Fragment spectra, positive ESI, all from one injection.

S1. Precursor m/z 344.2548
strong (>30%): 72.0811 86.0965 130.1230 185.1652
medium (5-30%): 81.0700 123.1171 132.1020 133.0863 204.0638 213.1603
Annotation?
[M+H]+ of C17H33N3O4; a weak lead is Val-Leu-Ile, CCC(C)C(NC(=O)C(CC(C)C)NC(=O)C(N)C(C)C)C(=O)O or something close to it. Likely class: Polypeptides. Confidence 0.51. Eluted at 2.7 min.
Possible structures for C17H33N3O4 [M+H]+ (probability): Val-Ile-Ile, CCC(C)C(NC(=O)C(NC(=O)C(N)C(C)C)C(C)CC)C(=O)O, p=0.06; Val-Ile-Leu, CCC(C)C(NC(=O)C(N)C(C)C)C(=O)NC(CC(C)C)C(=O)O, p=0.04; Val-Leu-Ile, CCC(C)C(NC(=O)C(CC(C)C)NC(=O)C(N)C(C)C)C(=O)O, p=0.03; not listed, p=0.87
Assigned peaks: 213.1603 C11H21N2O2+; 185.1652 C10H21N2O+; 132.1020 C6H14NO2+; 130.1230 C7H16NO+; 123.1171 C9H15+; 86.0965 C5H12N+; 81.0700 C6H9+; 72.0811 C4H10N+

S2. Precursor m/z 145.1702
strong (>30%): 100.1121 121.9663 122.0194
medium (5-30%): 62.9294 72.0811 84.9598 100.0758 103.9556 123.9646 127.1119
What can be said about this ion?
C8H21N2+; most likely C8H20N2 as [M+H]+. No structure assigned. Much of the strong signal is not assigned to this ion. Eluted at 2.7 min.

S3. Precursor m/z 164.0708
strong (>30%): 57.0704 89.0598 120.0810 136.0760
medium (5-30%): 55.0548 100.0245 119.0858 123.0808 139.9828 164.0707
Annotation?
Composition C9H10NO2+; not identified further. Eluted at 2.7 min.

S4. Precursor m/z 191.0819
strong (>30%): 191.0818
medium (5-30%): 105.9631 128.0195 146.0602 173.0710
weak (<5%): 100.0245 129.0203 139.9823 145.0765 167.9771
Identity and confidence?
Ion formula probably C10H11N2O2+. May be an in-source fragment. Eluted at 2.8 min.

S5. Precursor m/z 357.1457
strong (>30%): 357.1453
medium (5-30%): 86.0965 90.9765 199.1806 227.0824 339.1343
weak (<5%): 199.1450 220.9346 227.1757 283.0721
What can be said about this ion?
Neutral losses: H2O to 339.1343. By mass alone: 86.0965 C5H12N+. Formula candidates: C14H26N2NaO5S+ (score 0.45, explains 80%). Eluted at 2.8 min.

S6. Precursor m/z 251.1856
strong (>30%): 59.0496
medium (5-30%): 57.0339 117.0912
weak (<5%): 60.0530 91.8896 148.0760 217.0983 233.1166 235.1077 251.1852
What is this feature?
Tentatively Tetrapropylene glycol, CC(O)COC(C)COC(C)COC(C)CO (C12H26O5, [M+H]+). Likely class: Organooxygen compounds. Confidence 0.51. Eluted at 2.7 min.
Possible structures for C12H26O5 [M+H]+ (probability): Tetrapropylene glycol, CC(O)COC(C)COC(C)COC(C)CO, p=0.51; CC(O)COCC(C)OC(C)COCC(C)O, p=0.07; 1-[2-[2-(2-hydroxypropoxy)propoxy]propoxy]propan-2-ol, CC(O)COCC(C)OCC(C)OCC(C)O, p=0.06; 3-[3-[3-(3-hydroxypropoxy)propoxy]propoxy]propan-1-ol, OCCCOCCCOCCCOCCCO, p=0.04; not listed, p=0.32
Assigned peaks: 251.1852 C12H27O5+ (precursor); 117.0912 C6H13O2+; 59.0496 C3H7O+; 57.0339 C3H5O+

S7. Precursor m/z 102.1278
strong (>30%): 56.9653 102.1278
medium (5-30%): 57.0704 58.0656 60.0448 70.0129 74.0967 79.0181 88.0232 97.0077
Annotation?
C6H16N+; most likely C6H15N as [M+H]+. No structure assigned. Eluted at 2.7 min.

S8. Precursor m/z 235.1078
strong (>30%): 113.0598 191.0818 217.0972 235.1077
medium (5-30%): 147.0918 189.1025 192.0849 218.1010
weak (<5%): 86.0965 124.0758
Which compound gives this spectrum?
Tentatively 4-(2-hydroxyethyl)-6,7-dimethyl-1H-quinoxaline-2,3-dione, Cc1cc2[nH]c(=O)c(=O)n(CCO)c2cc1C (C12H14N2O3, [M+H]+). Confidence 0.52. Eluted at 2.8 min.
Possible structures for C12H14N2O3 [M+H]+ (probability): 4-(2-hydroxyethyl)-6,7-dimethyl-1H-quinoxaline-2,3-dione, Cc1cc2[nH]c(=O)c(=O)n(CCO)c2cc1C, p=0.52; not listed, p=0.48
Assigned peaks: 235.1077 C12H15N2O3+ (precursor); 217.0972 C12H13N2O2+; 191.0818 C10H11N2O2+; 189.1025 C11H13N2O+; 147.0918 C9H11N2+; 124.0758 C7H10NO+; 113.0598 C6H9O2+
